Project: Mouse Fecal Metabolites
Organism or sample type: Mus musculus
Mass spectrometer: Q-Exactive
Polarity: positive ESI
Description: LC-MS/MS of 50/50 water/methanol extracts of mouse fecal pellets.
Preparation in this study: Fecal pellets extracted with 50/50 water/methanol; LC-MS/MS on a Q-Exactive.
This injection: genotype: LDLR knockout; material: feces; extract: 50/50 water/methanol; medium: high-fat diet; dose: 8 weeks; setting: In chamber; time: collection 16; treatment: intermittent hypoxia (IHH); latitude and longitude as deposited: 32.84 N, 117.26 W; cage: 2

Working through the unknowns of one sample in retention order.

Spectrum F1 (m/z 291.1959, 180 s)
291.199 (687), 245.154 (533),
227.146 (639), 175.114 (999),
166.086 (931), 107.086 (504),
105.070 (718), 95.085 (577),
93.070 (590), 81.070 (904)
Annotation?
Mass differences fit C2H6O to 245.154. Small ions: 107.086 C8H11+, 105.070 C8H9+, 95.085 C7H11+, 93.070 C7H9+, 81.070 C6H9+. No confident formula. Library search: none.

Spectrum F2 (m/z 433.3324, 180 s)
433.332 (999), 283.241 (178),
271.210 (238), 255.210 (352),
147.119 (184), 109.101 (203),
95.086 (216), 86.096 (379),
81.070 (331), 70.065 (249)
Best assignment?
Small ions: 109.101 C8H13+, 95.086 C7H11+, 86.096 C5H12N+, 81.070 C6H9+, 70.065 C4H8N+. Often a marker: 86.096 (leucine or isoleucine immonium), 70.065 (proline immonium); isomers are possible. No confident formula. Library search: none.

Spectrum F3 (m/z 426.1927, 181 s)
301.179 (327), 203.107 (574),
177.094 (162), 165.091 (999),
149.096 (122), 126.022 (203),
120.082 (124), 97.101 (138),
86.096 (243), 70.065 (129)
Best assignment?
Ion formula probably C21H32NO6S+. Estimated probability 0.72.
Peak assignments: 301.179 C19H25O3+; 203.107 C13H15O2+; 177.094 C8H17O2S+; 165.091 C10H13O2+; 149.096 C10H13O+; 126.022 C2H8NO3S+; 97.101 C7H13+; 86.096 C5H12N+; 70.065 C4H8N+

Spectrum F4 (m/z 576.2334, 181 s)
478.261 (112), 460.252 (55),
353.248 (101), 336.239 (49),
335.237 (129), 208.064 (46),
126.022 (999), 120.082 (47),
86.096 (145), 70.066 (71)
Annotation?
Small ions: 86.096 C5H12N+, 70.066 C4H8N+. No confident formula. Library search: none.

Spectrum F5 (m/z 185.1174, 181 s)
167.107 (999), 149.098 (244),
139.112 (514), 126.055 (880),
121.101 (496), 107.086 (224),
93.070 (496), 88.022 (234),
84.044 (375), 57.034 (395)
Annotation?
Likely formula C10H16O3 ([M+H]+, ion C10H17O3+). Estimated probability 0.85.
Peak assignments: 167.107 C10H15O2+ (loss of H2O); 139.112 C9H15O+ (loss of CH2O2); 121.101 C9H13+ (loss of CH2O2 + H2O); 107.086 C8H11+ (loss of C2H6O3); 93.070 C7H9+ (loss of C3H8O3); 57.034 C3H5O+

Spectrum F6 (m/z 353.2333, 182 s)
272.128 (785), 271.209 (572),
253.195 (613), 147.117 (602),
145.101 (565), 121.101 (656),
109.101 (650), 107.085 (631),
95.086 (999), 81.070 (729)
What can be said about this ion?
Small ions: 147.117 C11H15+, 145.101 C11H13+, 121.101 C9H13+, 109.101 C8H13+, 107.085 C8H11+, 95.086 C7H11+, 81.070 C6H9+. No confident formula. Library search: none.

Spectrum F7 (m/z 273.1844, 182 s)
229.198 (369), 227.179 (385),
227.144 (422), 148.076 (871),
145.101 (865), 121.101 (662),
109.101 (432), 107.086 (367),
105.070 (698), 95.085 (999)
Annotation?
Mass differences fit CH2O2 to 227.179, C2H6O to 227.144. Small ions: 145.101 C11H13+, 121.101 C9H13+, 109.101 C8H13+, 107.086 C8H11+, 105.070 C8H9+, 95.085 C7H11+. No confident formula. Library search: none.

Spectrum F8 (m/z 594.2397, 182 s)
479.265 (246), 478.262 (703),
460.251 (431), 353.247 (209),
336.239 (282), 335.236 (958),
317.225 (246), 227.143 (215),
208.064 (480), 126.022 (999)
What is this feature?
Likely formula C26H43NO10S2 ([M+H]+, ion C26H44NO10S2+). Estimated probability 0.75.
Peak assignments: 353.247 C24H33O2+; 335.236 C24H31O+; 317.225 C24H29+; 227.143 C16H19O+; 208.064 C7H14NO4S+; 126.022 C2H8NO3S+

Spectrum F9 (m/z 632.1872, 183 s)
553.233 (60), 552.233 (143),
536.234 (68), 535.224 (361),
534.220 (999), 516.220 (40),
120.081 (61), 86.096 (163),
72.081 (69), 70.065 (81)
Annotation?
Mass differences fit SO3 to 552.233. Small ions: 120.081 C8H10N+, 86.096 C5H12N+, 72.081 C4H10N+, 70.065 C4H8N+. Often a marker: 86.096 (leucine or isoleucine immonium); isomers are possible. No confident formula. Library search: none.

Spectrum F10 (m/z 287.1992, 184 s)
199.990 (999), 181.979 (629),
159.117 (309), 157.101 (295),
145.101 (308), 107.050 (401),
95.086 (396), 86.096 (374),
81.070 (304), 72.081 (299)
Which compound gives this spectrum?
Small ions: 159.117 C12H15+, 157.101 C12H13+, 145.101 C11H13+, 107.050 C7H7O+, 95.086 C7H11+, 86.096 C5H12N+, 81.070 C6H9+, 72.081 C4H10N+. Often a marker: 86.096 (leucine or isoleucine immonium); isomers are possible. No confident formula. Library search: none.

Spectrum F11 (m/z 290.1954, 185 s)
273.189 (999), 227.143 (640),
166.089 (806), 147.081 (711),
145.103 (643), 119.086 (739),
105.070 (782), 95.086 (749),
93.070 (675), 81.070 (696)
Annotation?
Ion formula probably C14H28NO5+. This scan alone may not settle the call. Estimated probability 0.87.
Peak assignments: 147.081 C10H11O+; 119.086 C9H11+; 105.070 C8H9+; 95.086 C7H11+; 93.070 C7H9+; 81.070 C6H9+

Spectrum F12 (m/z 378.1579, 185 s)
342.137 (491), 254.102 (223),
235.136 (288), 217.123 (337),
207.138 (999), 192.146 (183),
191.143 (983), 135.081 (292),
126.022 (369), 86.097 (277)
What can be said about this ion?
Ion formula probably C16H28NO7S+. Estimated probability 0.52.
Peak assignments: 342.137 C16H24NO5S+ (loss of 2 H2O); 254.102 C12H16NO5+; 235.136 C11H23O3S+; 217.123 C14H17O2+; 207.138 C13H19O2+; 191.143 C13H19O+; 135.081 C9H11O+; 126.022 C2H8NO3S+; 86.097 C5H12N+

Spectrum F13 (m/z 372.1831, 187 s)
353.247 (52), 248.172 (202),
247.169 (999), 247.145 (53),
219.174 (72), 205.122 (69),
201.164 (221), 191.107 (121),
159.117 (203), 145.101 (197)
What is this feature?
Ion formula probably C18H30NO5S+. Estimated probability 0.54.
Peak assignments: 247.169 C16H23O2+; 219.174 C15H23O+; 205.122 C13H17O2+; 201.164 C15H21+; 191.107 C12H15O2+; 159.117 C12H15+; 145.101 C11H13+

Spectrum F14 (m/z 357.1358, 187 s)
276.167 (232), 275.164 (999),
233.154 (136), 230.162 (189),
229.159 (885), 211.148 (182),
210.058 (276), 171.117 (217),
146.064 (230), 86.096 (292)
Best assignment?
Small ions: 171.117 C13H15+, 86.096 C5H12N+. Often a marker: 86.096 (leucine or isoleucine immonium); isomers are possible. No confident formula. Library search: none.

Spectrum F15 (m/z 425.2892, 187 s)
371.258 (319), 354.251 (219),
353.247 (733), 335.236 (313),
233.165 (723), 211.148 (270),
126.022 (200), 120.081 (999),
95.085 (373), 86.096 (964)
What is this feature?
Mass differences fit 3 H2O to 371.258. Small ions: 120.081 C8H10N+, 95.085 C7H11+, 86.096 C5H12N+. Often a marker: 120.081 (phenylalanine immonium), 86.096 (leucine or isoleucine immonium); isomers are possible. No confident formula. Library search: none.

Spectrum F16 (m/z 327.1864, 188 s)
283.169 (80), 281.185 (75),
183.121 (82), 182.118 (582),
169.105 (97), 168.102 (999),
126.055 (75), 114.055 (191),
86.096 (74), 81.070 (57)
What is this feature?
Small ions: 114.055 C5H8NO2+, 86.096 C5H12N+, 81.070 C6H9+. No confident formula. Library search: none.

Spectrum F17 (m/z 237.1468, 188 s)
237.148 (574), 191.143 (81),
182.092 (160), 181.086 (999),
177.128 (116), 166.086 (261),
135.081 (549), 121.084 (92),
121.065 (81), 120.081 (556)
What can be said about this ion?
No confident formula. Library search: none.

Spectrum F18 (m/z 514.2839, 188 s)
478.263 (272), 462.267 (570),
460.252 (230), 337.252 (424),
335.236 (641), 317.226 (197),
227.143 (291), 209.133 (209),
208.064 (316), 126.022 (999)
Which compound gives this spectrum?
Tentatively 7-oxo-taurodeoxycholate, CC(CCC(=O)NCCS(=O)(=O)O)C1CCC2C3C(=O)CC4CC(O)CCC4(C)C3CC(O)C12C (C26H43NO7S, [M+H]+). Class: Steroids and steroid derivatives. Estimated probability 0.51.
Structure candidates for C26H43NO7S [M+H]+, most likely first: 7-oxo-taurodeoxycholate, CC(CCC(=O)NCCS(=O)(=O)O)C1CCC2C3C(=O)CC4CC(O)CCC4(C)C3CC(O)C12C 51%; other 49%
Peak assignments: 478.263 C26H40NO5S+ (loss of 2 H2O); 460.252 C26H38NO4S+ (loss of 3 H2O); 337.252 C24H33O+; 335.236 C24H31O+; 317.226 C24H29+; 227.143 C16H19O+; 209.133 C16H17+; 208.064 C7H14NO4S+; 126.022 C2H8NO3S+

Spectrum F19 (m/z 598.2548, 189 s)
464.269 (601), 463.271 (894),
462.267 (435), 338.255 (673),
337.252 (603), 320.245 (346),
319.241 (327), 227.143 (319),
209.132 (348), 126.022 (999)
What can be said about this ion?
No confident formula. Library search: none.

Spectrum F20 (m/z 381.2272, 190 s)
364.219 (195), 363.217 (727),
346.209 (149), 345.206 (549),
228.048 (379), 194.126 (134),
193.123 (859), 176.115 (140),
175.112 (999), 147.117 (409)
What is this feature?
Likely formula C21H32O6 ([M+H]+, ion C21H33O6+). Estimated probability 0.75.
Peak assignments: 363.217 C21H31O5+ (loss of H2O); 345.206 C21H29O4+ (loss of 2 H2O); 193.123 C12H17O2+; 175.112 C12H15O+; 147.117 C11H15+

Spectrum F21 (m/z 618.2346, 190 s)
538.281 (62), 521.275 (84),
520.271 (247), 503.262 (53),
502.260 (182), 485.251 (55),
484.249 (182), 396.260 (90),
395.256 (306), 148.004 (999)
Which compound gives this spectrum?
[M+Na]+ of C26H45NO10S2; a weak lead is 3-Sulfocholyltaurine, CC(CCC(=O)NCCS(=O)(=O)O)C1CCC2C3C(O)CC4CC(OS(=O)(=O)O)CCC4(C)C3CC(O)C12C or something close to it. Estimated probability 0.52.
Structure candidates for C26H45NO10S2 [M+Na]+, most likely first: 3-Sulfocholyltaurine, CC(CCC(=O)NCCS(=O)(=O)O)C1CCC2C3C(O)CC4CC(OS(=O)(=O)O)CCC4(C)C3CC(O)C12C 14%; CC(CCC(=O)NCCS(=O)(=O)O)C1CCC2C3C(OS(=O)(=O)O)CC4CC(O)CCC4(C)C3CC(O)C12C 9%; CC(CCC(=O)NCCS(=O)(=O)O)C1CCC2C3C(OS(=O)(=O)O)C(O)C4CC(O)CCC4(C)C3CCC12C 7%; other 70%
Peak assignments: 538.281 C26H45NNaO7S+ (loss of SO3); 520.271 C26H43NNaO6S+ (loss of H2O4S)

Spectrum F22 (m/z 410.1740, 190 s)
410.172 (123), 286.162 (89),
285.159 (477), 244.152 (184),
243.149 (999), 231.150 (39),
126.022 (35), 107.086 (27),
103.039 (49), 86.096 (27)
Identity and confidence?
Ion formula probably C19H28N3O5S+. Estimated probability 0.58.
Peak assignments: 410.172 C19H28N3O5S+ precursor; 285.159 C17H21N2O2+; 243.149 C15H19N2O+; 103.039 C4H7O3+

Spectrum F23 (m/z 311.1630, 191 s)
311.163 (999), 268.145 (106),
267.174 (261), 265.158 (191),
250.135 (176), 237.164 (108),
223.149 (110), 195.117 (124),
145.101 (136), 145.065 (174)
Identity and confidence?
Ion formula probably C20H23O3+. This scan alone may not settle the call. Estimated probability 0.65.
Peak assignments: 311.163 C20H23O3+ precursor; 267.174 C19H23O+ (loss of CO2); 265.158 C19H21O+ (loss of CH2O2); 237.164 C18H21+ (loss of C2H2O3); 223.149 C17H19+ (loss of C3H4O3); 195.117 C15H15+; 145.101 C11H13+; 145.065 C10H9O+

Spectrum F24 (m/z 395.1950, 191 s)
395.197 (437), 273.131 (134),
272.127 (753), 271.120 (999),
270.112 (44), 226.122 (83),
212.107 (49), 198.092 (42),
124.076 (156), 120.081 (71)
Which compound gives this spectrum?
Ion formula probably C23H27N2O4+. Estimated probability 0.81.
Peak assignments: 395.197 C23H27N2O4+ precursor; 272.127 C16H18NO3+; 270.112 C16H16NO3+; 226.122 C15H16NO+; 212.107 C14H14NO+; 198.092 C13H12NO+; 124.076 C7H10NO+; 120.081 C8H10N+

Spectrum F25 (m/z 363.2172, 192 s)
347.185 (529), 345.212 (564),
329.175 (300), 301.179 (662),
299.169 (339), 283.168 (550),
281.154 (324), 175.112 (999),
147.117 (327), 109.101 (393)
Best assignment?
Small ions: 147.117 C11H15+, 109.101 C8H13+. No confident formula. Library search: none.

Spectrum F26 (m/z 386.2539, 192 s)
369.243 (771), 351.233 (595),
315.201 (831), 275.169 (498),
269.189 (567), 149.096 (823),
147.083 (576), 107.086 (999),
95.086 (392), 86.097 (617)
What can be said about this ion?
Ion formula probably C20H36NO6+. Estimated probability 0.76.
Peak assignments: 269.189 C19H25O+; 149.096 C10H13O+; 107.086 C8H11+; 95.086 C7H11+

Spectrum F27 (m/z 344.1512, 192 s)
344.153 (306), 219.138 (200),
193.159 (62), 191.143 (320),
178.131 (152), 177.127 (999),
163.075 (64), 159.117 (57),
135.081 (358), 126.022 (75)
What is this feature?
Ion formula probably C16H26NO5S+. Estimated probability 0.79.
Peak assignments: 344.153 C16H26NO5S+ precursor; 219.138 C14H19O2+; 193.159 C13H21O+; 191.143 C13H19O+; 177.127 C12H17O+; 163.075 C10H11O2+; 159.117 C12H15+; 135.081 C9H11O+; 126.022 C2H8NO3S+

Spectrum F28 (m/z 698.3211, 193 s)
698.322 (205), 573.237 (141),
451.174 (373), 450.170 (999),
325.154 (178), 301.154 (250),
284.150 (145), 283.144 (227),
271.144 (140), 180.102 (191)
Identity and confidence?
Likely formula C35H47N5O8S ([M+H]+, ion C35H48N5O8S+). Class: Tetrapyrroles and derivatives. Estimated probability 0.85.
Peak assignments: 698.322 C35H48N5O8S+ precursor; 573.237 C28H37N4O7S+; 180.102 C10H14NO2+

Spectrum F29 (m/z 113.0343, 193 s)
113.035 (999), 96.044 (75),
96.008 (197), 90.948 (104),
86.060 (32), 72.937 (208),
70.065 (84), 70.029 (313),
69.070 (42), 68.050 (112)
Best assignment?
Tentatively Uracil, O=c1cc[nH]c(=O)[nH]1 (C4H4N2O2, [M+H]+).

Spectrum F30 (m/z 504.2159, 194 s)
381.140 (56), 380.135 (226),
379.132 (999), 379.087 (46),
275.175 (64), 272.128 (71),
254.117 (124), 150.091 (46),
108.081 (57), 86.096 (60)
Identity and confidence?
Small ions: 108.081 C7H10N+, 86.096 C5H12N+. No confident formula. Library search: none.

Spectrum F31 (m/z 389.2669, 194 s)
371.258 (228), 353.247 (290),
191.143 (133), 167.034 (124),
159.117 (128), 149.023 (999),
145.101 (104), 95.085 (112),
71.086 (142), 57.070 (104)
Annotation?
Likely formula C24H36O4 ([M+H]+, ion C24H37O4+). Estimated probability 0.80.
Structure candidates for C24H36O4 [M+H]+, most likely first: 3,12-Diketocholanic acid, CC(CCC(=O)O)C1CCC2C3CCC4CC(=O)CCC4(C)C3CC(=O)C12C 6%; CC(=O)OC1CCC2(C)C(CC=C3C2CCC2(C)C3CCC2C(C)C(=O)O)C1 6%; other 88%
Peak assignments: 371.258 C24H35O3+ (loss of H2O); 353.247 C24H33O2+ (loss of 2 H2O); 191.143 C13H19O+; 167.034 C8H7O4+; 159.117 C12H15+; 149.023 C8H5O3+; 145.101 C11H13+; 95.085 C7H11+; 71.086 C5H11+; 57.070 C4H9+

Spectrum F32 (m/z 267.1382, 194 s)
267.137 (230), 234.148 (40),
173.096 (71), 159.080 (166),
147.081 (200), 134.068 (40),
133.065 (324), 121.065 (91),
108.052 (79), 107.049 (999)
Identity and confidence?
Likely formula C18H18O2 ([M+H]+, ion C18H19O2+). Estimated probability 0.78.
Structure candidates for C18H18O2 [M+H]+, most likely first: 4b,5,6,10b,11,12-hexahydrochrysene-2,8-diol, Oc1ccc2c(c1)CCC1c3ccc(O)cc3CCC21 8%; Oc1ccc2c(c1)CCC1(C2)Cc2ccc(O)cc2C1 5%; Oc1ccc2c(c1)CC1(CC2)Cc2ccc(O)cc2C1 4%; other 83%
Peak assignments: 267.137 C18H19O2+ precursor; 173.096 C12H13O+ (loss of C6H6O); 159.080 C11H11O+; 147.081 C10H11O+; 133.065 C9H9O+; 121.065 C8H9O+; 107.049 C7H7O+

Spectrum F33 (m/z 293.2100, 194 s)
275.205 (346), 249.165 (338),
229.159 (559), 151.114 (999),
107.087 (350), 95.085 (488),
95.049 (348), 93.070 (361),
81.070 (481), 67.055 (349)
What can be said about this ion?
Composition C18H29O3+; not identified further. Estimated probability 1.00.
Peak assignments: 229.159 C16H21O+ (loss of C2H8O2); 107.087 C8H11+; 95.085 C7H11+; 95.049 C6H7O+; 93.070 C7H9+; 81.070 C6H9+; 67.055 C5H7+

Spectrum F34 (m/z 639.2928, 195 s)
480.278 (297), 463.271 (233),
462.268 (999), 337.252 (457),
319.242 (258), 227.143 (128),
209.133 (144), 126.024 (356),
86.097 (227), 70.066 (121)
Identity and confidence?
Ion formula probably C28H51N2O10S2+. Estimated probability 0.59.
Structure candidates for C28H50N2O10S2 [M+H]+, most likely first: CC(CCC(=O)NCCS(=O)(=O)O)C1CCC2C3C(O)CC4CC(OS(=O)(=O)OCCN)CCC4(C)C3CC(O)C12C (in silico) 10%; other 90%
Peak assignments: 227.143 C16H19O+; 86.097 C5H12N+; 70.066 C4H8N+
